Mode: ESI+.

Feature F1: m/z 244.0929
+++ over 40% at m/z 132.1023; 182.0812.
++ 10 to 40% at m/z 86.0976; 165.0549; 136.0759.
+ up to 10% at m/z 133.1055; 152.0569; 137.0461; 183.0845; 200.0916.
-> Fragments with one fitting formula: 137.0461 C5H5N4O+, 136.0759 C8H10NO+, 132.1023 C6H14NO2+. RT = 57 s

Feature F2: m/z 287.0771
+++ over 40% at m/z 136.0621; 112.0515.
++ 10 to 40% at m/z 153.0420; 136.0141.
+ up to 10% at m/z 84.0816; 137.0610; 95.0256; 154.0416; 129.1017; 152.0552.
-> Fragments with one fitting formula: 136.0621 C5H6N5+, 84.0816 C5H10N+. Commonly read as 136.0621 (protonated adenine), though other structures fit. RT = 68 s

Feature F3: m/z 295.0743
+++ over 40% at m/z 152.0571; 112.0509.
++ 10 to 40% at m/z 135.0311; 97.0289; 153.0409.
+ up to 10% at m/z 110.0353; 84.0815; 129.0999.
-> Fragments with one fitting formula: 97.0289 C5H5O2+, 84.0815 C5H10N+. RT = 69 s

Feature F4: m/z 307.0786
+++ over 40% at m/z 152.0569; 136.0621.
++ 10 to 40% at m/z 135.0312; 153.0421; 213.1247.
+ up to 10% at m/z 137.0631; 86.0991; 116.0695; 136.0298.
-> Formula candidates: C11H11N6O5+ 0.37. Fragments with one fitting formula: 136.0621 C5H6N5+. Commonly read as 136.0621 (protonated adenine), though other structures fit. RT = 78 s

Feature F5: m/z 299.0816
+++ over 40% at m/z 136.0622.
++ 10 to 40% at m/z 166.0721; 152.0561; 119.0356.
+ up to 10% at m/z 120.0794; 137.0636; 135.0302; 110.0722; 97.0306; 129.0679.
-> Fragments with one fitting formula: 135.0302 C5H3N4O+, 119.0356 C5H3N4+. RT = 84 s

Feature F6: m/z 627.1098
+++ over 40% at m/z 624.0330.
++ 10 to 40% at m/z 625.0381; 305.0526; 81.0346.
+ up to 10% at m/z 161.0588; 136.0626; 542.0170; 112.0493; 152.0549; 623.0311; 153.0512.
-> Tentative composition C20H29N4O15P2+. Much of the strong signal is not assigned to this ion. RT = 101 s

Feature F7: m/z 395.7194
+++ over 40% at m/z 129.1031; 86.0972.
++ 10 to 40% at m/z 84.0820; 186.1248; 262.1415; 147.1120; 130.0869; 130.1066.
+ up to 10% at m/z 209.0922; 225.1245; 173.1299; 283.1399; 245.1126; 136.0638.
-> Fragments with one fitting formula: 130.0869 C6H12NO2+, 129.1031 C6H13N2O+, 86.0972 C5H12N+. Commonly read as 86.0972 (leucine or isoleucine immonium), though other structures fit. RT = 124 s

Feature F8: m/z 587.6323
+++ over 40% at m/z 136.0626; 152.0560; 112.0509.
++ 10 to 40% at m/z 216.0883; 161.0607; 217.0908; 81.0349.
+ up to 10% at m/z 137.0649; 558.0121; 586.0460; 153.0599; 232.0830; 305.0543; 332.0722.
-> Fragments with one fitting formula: 136.0626 C5H6N5+, 112.0509 C4H6N3O+. Commonly read as 136.0626 (protonated adenine), though other structures fit. RT = 185 s

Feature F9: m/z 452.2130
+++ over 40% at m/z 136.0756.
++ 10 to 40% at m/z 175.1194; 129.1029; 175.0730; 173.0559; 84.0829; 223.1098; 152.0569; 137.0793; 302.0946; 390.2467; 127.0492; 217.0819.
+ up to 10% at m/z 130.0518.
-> Fragments with one fitting formula: 173.0559 C6H9N2O4+, 129.1029 C6H13N2O+. RT = 188 s

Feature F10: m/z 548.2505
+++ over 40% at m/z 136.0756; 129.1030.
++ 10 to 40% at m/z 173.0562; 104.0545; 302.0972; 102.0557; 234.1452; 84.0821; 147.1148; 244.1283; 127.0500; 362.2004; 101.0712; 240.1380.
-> Fragments with one fitting formula: 173.0562 C6H9N2O4+, 129.1030 C6H13N2O+, 127.0500 C5H7N2O2+, 102.0557 C4H8NO2+, 101.0712 C4H9N2O+. RT = 193 s

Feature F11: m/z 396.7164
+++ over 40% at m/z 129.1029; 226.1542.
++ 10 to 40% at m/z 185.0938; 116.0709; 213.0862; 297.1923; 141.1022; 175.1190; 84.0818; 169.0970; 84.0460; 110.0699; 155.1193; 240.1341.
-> Fragments with one fitting formula: 129.1029 C6H13N2O+, 116.0709 C5H10NO2+. RT = 195 s

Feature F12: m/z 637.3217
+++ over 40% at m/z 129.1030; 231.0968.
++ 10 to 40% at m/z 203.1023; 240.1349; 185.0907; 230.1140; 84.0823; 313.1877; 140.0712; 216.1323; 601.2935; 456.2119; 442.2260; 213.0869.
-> Fragments with one fitting formula: 140.0712 C7H10NO2+, 129.1030 C6H13N2O+. RT = 208 s

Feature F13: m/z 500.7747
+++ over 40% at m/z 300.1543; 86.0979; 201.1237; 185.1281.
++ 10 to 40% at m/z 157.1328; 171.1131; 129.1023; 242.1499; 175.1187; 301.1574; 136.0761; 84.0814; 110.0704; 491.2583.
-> Fragments with one fitting formula: 171.1131 C8H15N2O2+, 136.0761 C8H10NO+, 129.1023 C6H13N2O+, 84.0814 C5H10N+. Commonly read as 136.0761 (tyrosine immonium), 84.0814 (lysine or pipecolate immonium), though other structures fit. RT = 213 s

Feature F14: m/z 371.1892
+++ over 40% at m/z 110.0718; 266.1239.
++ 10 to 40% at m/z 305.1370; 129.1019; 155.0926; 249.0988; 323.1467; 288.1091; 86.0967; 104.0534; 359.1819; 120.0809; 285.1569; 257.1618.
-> Fragments with one fitting formula: 120.0809 C8H10N+, 110.0718 C5H8N3+, 86.0967 C5H12N+. Commonly read as 120.0809 (phenylalanine immonium), 110.0718 (histidine immonium), 86.0967 (leucine or isoleucine immonium), though other structures fit. RT = 215 s

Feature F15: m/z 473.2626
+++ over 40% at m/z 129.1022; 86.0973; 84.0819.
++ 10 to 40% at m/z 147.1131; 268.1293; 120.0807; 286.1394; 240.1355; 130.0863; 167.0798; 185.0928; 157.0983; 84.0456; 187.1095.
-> Fragments with one fitting formula: 147.1131 C6H15N2O2+, 130.0863 C6H12NO2+, 120.0807 C8H10N+, 86.0973 C5H12N+. Commonly read as 120.0807 (phenylalanine immonium), though other structures fit. RT = 217 s

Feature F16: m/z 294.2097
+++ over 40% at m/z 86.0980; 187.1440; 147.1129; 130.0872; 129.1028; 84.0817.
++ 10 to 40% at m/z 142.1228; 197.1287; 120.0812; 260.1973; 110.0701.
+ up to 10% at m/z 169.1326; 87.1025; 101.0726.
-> No annotation. RT = 221 s

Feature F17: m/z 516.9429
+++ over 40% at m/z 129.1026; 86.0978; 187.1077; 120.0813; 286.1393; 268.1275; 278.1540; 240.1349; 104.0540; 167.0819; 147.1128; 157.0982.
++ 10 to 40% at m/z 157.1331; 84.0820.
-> Fragments with one fitting formula: 167.0819 C8H11N2O2+, 147.1128 C6H15N2O2+, 129.1026 C6H13N2O+, 120.0813 C8H10N+. Commonly read as 120.0813 (phenylalanine immonium), though other structures fit. RT = 221 s

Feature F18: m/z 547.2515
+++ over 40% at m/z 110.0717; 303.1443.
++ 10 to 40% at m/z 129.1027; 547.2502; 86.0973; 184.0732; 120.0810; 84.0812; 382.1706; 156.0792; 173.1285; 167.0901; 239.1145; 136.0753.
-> Tentative composition C25H35N6O8+. RT = 222 s.
Assigned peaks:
547.2502: C25H35N6O8+ (precursor)
303.1443: C14H23O7+
239.1145: C10H15N4O3+
173.1285: C8H17N2O2+
136.0753: C8H10NO+
129.1027: C6H13N2O+
120.0810: C8H10N+
110.0717: C5H8N3+
86.0973: C5H12N+
84.0812: C5H10N+

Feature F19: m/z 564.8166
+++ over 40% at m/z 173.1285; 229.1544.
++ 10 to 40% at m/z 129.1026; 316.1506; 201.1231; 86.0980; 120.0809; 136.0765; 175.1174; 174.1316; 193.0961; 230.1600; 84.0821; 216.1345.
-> Fragments with one fitting formula: 136.0765 C8H10NO+, 129.1026 C6H13N2O+, 120.0809 C8H10N+. RT = 223 s

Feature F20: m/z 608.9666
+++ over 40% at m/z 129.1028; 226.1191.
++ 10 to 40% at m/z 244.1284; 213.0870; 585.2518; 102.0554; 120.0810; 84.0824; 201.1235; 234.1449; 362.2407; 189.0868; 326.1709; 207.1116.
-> Fragments with one fitting formula: 129.1028 C6H13N2O+, 120.0810 C8H10N+, 102.0554 C4H8NO2+. Commonly read as 120.0810 (phenylalanine immonium), though other structures fit. RT = 224 s

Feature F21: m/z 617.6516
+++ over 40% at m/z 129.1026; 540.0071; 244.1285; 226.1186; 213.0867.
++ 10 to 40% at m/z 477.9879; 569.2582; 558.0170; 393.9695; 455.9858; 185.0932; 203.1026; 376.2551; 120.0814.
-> Fragments with one fitting formula: 129.1026 C6H13N2O+, 120.0814 C8H10N+. Commonly read as 120.0814 (phenylalanine immonium), though other structures fit. RT = 226 s

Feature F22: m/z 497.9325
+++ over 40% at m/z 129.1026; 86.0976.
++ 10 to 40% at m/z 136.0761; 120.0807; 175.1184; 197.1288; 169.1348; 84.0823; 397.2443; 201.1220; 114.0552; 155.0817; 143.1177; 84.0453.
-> Fragments with one fitting formula: 155.0817 C7H11N2O2+, 136.0761 C8H10NO+, 129.1026 C6H13N2O+, 120.0807 C8H10N+, 114.0552 C5H8NO2+. Commonly read as 136.0761 (tyrosine immonium), 120.0807 (phenylalanine immonium), though other structures fit. RT = 228 s

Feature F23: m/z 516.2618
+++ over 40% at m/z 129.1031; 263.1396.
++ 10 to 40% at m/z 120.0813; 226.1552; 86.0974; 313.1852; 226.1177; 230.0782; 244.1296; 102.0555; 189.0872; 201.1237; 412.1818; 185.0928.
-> Fragments with one fitting formula: 129.1031 C6H13N2O+, 120.0813 C8H10N+, 102.0555 C4H8NO2+. Commonly read as 120.0813 (phenylalanine immonium), though other structures fit. RT = 228 s

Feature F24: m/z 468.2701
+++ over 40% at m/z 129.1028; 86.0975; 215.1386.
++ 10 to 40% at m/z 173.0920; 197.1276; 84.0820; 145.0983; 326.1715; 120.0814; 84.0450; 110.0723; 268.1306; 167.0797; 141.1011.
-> Fragments with one fitting formula: 173.0920 C7H13N2O3+, 129.1028 C6H13N2O+, 120.0814 C8H10N+, 84.0450 C4H6NO+. Commonly read as 120.0814 (phenylalanine immonium), 84.0450 (glutamate or glutamine fragment), though other structures fit. RT = 228 s

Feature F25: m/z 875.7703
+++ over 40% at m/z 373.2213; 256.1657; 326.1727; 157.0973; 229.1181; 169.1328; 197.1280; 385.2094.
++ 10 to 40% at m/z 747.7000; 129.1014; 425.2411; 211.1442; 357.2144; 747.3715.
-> Fragments with one fitting formula: 157.0973 C7H13N2O2+. RT = 229 s

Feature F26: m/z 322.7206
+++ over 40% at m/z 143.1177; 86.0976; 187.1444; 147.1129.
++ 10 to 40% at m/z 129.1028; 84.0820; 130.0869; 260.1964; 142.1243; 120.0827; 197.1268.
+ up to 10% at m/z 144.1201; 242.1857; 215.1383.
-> No annotation. RT = 231 s

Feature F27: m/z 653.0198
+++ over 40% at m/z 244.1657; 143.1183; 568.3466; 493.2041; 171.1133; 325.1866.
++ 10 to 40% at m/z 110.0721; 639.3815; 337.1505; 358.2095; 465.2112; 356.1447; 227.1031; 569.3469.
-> Fragments with one fitting formula: 171.1133 C8H15N2O2+, 143.1183 C7H15N2O+. RT = 231 s

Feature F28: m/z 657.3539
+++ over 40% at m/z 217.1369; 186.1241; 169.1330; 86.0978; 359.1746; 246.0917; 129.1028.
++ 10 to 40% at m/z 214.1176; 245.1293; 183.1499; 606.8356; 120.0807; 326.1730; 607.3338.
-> Fragments with one fitting formula: 129.1028 C6H13N2O+, 120.0807 C8H10N+. Commonly read as 120.0807 (phenylalanine immonium), though other structures fit. RT = 235 s

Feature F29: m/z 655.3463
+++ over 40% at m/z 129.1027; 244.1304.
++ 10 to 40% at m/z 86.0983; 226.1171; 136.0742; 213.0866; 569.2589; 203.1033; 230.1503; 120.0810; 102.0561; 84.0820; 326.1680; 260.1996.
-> Fragments with one fitting formula: 129.1027 C6H13N2O+, 120.0810 C8H10N+. Commonly read as 120.0810 (phenylalanine immonium), though other structures fit. RT = 238 s

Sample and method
Source: Kyphosus vaigiensis
Mass spectrometer: maXis
Preparation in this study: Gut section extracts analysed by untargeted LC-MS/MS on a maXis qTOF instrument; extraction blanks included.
This injection: setting: farmed; material: pyloric caeca; treatment: Sargassum diet
Project: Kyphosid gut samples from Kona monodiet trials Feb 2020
Tags: fish, seaweed, digestion, metabolomics
